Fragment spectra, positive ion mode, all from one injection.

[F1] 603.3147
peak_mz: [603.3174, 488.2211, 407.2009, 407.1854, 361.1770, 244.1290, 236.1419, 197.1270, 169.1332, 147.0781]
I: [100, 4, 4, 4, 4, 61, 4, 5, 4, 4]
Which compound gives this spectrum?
[M+H]+ of C29H42N6O8; probably CC(C)C(N)C(=O)N1CCCC1C(=O)NC(Cc1ccc(O)cc1)C(=O)N1CCCC1C(=O)NC(CCC(N)=O)C(=O)O or a near isomer. tR 2.2 min.
Candidates for C29H42N6O8 [M+H]+, with the chance of each: 73% CC(C)C(N)C(=O)N1CCCC1C(=O)NC(Cc1ccc(O)cc1)C(=O)N1CCCC1C(=O)NC(CCC(N)=O)C(=O)O; 27% other
Annotated peaks: 169.1332 C9H17N2O+; 197.1270 C10H17N2O2+; 236.1419 C17H18N+; 244.1290 C10H18N3O4+

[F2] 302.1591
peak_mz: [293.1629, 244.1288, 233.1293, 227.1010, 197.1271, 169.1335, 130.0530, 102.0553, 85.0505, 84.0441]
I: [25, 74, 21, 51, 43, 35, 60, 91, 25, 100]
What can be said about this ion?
Tentative composition C14H24NO6+. tR 2.2 min.

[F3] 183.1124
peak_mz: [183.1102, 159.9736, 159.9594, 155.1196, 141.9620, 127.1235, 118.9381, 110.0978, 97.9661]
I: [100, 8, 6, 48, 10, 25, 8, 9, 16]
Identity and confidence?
Tentative composition C9H15N2O2+. tR 2.3 min.

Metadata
Source: Staphylococcus aureus
Acquired on: maXis
This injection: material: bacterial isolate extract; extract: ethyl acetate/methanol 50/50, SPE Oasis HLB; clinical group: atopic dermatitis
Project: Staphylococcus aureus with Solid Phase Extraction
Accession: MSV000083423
